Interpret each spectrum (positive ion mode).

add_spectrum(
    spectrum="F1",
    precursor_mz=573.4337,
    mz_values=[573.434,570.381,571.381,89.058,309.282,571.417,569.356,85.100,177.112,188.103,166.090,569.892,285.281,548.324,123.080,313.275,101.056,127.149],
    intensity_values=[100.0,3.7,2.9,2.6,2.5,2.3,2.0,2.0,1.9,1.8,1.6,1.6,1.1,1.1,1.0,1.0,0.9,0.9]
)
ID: Low-mass fragments fit 123.080 C8H11O+, 85.100 C6H13+. Eluted at 429 s.

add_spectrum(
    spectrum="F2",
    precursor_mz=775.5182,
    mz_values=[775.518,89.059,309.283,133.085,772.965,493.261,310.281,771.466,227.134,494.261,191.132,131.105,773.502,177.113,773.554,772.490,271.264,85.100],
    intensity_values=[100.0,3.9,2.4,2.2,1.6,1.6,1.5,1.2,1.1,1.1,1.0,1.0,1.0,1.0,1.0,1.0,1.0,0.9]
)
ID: Low-mass fragments fit 89.059 C4H9O2+. Eluted at 430 s.

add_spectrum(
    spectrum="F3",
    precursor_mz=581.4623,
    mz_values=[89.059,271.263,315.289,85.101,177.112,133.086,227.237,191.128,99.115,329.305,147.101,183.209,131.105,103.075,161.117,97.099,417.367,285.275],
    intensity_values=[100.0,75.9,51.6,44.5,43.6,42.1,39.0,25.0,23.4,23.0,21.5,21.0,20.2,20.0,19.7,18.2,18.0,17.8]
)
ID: Likely formula C31H64O9 ([M+H]+, ion C31H65O9+). Likely class: Organooxygen compounds. (p = 0.80). Eluted at 431 s.
Assigned peaks: 329.305 C20H41O3+ | 315.289 C19H39O3+ | 271.263 C17H35O2+ | 227.237 C15H31O+ | 191.128 C9H19O4+ | 161.117 C8H17O3+ | 147.101 C7H15O3+ | 103.075 C5H11O2+ | 85.101 C6H13+

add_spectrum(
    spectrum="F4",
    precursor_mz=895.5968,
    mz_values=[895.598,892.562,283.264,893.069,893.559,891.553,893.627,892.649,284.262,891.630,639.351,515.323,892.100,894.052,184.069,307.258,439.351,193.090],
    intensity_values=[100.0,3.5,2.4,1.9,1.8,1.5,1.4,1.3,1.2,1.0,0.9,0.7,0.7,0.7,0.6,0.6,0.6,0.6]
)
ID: Tentative composition C44H88NaO16+. Another ion of the same compound would help confirm this. Eluted at 432 s.

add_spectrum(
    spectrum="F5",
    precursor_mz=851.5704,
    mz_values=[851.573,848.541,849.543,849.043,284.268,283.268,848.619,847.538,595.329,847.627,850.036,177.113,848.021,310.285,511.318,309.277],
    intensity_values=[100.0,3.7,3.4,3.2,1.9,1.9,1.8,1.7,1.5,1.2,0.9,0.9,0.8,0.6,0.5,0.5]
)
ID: Tentative composition C42H84NaO15+. Another ion of the same compound would help confirm this. Eluted at 434 s.

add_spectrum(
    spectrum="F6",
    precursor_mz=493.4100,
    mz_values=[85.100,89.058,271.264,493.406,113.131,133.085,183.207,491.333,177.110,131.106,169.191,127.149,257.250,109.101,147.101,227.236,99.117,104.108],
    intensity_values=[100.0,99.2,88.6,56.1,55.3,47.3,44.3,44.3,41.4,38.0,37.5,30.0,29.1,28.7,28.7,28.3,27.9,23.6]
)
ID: Likely formula C27H56O7 ([M+H]+, ion C27H57O7+). Eluted at 434 s.

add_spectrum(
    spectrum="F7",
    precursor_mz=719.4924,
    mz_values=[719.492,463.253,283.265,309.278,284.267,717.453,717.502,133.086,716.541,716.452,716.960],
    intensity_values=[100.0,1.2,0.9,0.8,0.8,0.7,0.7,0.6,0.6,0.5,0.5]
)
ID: Tentative composition C36H72NaO12+. This scan alone may not settle the call. Eluted at 436 s.

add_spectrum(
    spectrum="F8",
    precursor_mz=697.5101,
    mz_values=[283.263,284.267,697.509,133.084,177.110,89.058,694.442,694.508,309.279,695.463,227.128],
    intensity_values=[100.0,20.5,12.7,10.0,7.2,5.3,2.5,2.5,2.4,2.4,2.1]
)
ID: Tentative composition C36H73O12+. Another ion of the same compound would help confirm this. (p = 0.80). Eluted at 437 s.
Assigned peaks: 697.509 C36H73O12+ precursor | 283.263 C18H35O2+

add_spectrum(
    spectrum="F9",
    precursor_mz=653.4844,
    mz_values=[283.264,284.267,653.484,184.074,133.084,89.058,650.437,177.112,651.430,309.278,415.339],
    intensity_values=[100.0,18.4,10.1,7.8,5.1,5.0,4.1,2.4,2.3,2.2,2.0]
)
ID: Tentative composition C34H69O11+. This scan alone may not settle the call. Eluted at 439 s.

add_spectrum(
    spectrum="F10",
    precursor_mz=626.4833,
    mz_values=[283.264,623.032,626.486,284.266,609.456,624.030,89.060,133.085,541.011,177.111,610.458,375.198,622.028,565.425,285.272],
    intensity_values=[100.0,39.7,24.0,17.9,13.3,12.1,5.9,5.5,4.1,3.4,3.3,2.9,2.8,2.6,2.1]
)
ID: Tentatively CCCCCCCCCCCCCCCC(=O)OCCOCCOCCOCCOCCOCCOCCOCCO or a related isomer (C32H64O10, [M+NH4]+). (p = 0.70). Eluted at 440 s.
Assigned peaks: 626.486 C32H68NO10+ precursor | 609.456 C32H65O10+ (NH3 lost) | 283.264 C18H35O2+ | 133.085 C6H13O3+ | 89.060 C4H9O2+
Candidates for C32H64O10 [M+NH4]+, with the chance of each: CCCCCCCCCCCCCCCC(=O)OCCOCCOCCOCCOCCOCCOCCOCCO: 70% | not listed: 30%

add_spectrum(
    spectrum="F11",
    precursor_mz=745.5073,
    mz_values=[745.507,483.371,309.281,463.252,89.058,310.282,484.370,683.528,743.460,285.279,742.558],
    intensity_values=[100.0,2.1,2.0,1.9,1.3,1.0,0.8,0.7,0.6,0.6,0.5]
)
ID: Tentative composition C38H74NaO12+. This scan alone may not settle the call. Eluted at 443 s.

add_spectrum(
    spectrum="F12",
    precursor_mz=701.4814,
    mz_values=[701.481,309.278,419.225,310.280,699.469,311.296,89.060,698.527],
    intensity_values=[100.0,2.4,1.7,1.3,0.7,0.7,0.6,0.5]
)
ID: Tentatively CCCCCCCCC=CCCCCCCCC(=O)OCCOCCOCCOCCOCCOCCOCCOCCOCCO or a related isomer (C36H70O11, [M+Na]+). (p = 0.63). Eluted at 444 s.
Assigned peaks: 701.481 C36H70NaO11+ precursor | 309.278 C20H37O2+ | 89.060 C4H9O2+
Candidates for C36H70O11 [M+Na]+, with the chance of each: CCCCCCCCC=CCCCCCCCC(=O)OCCOCCOCCOCCOCCOCCOCCOCCOCCO: 63% | not listed: 37%

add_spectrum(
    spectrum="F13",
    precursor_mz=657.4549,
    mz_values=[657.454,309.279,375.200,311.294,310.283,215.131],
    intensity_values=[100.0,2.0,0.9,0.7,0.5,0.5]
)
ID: Tentatively CCCCCCCCC=CCCCCCCCC(=O)OCCOCCOCCOCCOCCOCCOCCOCCO or a related isomer (C34H66O10, [M+Na]+). Likely class: Fatty Acyls. (p = 0.67). Eluted at 446 s.
Assigned peaks: 657.454 C34H66NaO10+ precursor | 375.200 C18H31O8+ | 311.294 C20H39O2+ | 309.279 C20H37O2+
Candidates for C34H66O10 [M+Na]+, with the chance of each: CCCCCCCCC=CCCCCCCCC(=O)OCCOCCOCCOCCOCCOCCOCCOCCO: 67% | not listed: 33%

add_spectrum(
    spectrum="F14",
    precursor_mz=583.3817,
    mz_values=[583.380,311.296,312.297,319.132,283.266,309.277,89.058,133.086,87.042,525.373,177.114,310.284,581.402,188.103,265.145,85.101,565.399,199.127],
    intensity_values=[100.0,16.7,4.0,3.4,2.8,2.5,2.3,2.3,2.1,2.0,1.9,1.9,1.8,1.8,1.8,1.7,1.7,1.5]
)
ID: Tentative composition C30H56NaO9+. The call may need more than this one scan. Eluted at 446 s.

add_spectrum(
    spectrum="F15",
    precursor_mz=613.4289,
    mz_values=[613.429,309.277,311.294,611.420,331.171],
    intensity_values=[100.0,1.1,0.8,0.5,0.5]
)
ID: Likely formula C32H62O9 ([M+Na]+, ion C32H62NaO9+). (p = 0.77). Eluted at 447 s.
Assigned peaks: 613.429 C32H62NaO9+ precursor | 311.294 C20H39O2+ | 309.277 C18H38NaO2+
Candidates for C32H62O9 [M+Na]+, with the chance of each: CCCCCCCCC=CCCCCCCCC(=O)OCCOCCOCCOCCOCCOCCOCCO (in silico): 22% | not listed: 78%

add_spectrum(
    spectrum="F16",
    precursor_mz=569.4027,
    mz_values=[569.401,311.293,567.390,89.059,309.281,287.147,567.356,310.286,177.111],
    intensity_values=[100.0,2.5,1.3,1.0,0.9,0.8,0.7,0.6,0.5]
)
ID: Tentative composition C30H58NaO8+. (p = 0.57). Eluted at 447 s.
Assigned peaks: 569.401 C30H58NaO8+ precursor | 311.293 C20H39O2+ | 287.147 C14H23O6+
Candidates for C30H58O8 [M+Na]+, with the chance of each: CCCCCCCCC=CCCCCCCCC(=O)OCCOCCOCCOCCOCCOCCO: 38% | not listed: 62%

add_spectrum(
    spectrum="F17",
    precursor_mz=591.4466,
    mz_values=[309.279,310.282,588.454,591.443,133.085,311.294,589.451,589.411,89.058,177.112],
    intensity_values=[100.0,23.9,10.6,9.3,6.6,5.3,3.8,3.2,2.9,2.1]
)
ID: Likely formula C32H62O9 ([M+H]+, ion C32H63O9+). Likely class: Fatty Acyls. (p = 0.84). Eluted at 447 s.
Assigned peaks: 591.443 C32H63O9+ precursor | 311.294 C20H39O2+ | 309.279 C20H37O2+
Candidates for C32H62O9 [M+H]+, with the chance of each: CCCCCCCCC=CCCCCCCCC(=O)OCCOCCOCCOCCOCCOCCOCCO (in silico): 18% | not listed: 82%

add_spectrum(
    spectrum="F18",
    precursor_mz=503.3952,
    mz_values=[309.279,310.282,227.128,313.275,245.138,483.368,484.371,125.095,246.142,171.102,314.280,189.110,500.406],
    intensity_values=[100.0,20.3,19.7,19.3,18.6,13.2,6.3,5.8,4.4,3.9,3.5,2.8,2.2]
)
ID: Likely formula C28H54O7 ([M+H]+, ion C28H55O7+). (p = 0.83). Eluted at 452 s.
Assigned peaks: 309.279 C20H37O2+ (C8H18O5 lost) | 245.138 C12H21O5+ | 227.128 C12H19O4+ | 125.095 C8H13O+

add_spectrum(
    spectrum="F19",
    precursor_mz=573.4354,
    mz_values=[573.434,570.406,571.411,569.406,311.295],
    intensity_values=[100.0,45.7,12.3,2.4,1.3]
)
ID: Tentative composition C32H61O8+. This scan alone may not settle the call. Eluted at 452 s.

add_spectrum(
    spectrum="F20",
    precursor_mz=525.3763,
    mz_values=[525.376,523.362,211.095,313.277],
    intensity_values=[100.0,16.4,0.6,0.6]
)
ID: Likely formula C28H54O7 ([M+Na]+, ion C28H54NaO7+). Eluted at 452 s.

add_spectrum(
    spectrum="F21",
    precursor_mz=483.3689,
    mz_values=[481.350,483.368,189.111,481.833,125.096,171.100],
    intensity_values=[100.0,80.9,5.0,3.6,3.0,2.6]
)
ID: Tentative composition C28H51O6+. This scan alone may not settle the call. Eluted at 454 s.

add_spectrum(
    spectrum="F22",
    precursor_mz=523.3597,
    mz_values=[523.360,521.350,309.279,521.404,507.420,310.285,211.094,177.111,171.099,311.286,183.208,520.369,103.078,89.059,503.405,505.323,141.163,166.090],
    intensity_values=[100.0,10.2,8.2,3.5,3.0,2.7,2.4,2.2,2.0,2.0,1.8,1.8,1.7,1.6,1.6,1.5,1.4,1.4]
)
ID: Tentative composition C28H52NaO7+. This scan alone may not settle the call. Eluted at 454 s.

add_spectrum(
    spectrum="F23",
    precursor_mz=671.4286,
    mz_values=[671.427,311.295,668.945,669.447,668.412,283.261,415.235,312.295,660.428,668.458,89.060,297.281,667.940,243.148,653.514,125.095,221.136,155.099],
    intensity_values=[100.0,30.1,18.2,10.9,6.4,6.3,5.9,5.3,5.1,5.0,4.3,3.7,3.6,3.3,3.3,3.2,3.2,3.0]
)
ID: Low-mass fragments fit 89.060 C4H9O2+. Eluted at 456 s.

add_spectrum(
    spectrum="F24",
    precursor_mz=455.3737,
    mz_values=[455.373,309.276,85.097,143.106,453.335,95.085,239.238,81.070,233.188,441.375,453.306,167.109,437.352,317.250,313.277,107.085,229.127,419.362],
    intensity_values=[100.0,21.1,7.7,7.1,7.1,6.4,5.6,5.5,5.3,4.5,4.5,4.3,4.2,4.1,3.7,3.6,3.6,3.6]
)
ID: Low-mass fragments fit 143.106 C8H15O2+, 107.085 C8H11+, 95.085 C7H11+, 81.070 C6H9+. Eluted at 457 s.

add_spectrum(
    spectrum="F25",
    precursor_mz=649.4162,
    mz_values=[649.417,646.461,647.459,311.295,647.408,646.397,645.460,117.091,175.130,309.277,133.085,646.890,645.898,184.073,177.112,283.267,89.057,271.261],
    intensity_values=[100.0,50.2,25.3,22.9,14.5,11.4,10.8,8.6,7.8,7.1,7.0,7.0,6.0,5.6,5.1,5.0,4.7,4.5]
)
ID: Low-mass fragments fit 133.085 C6H13O3+, 117.091 C6H13O2+. Eluted at 457 s.
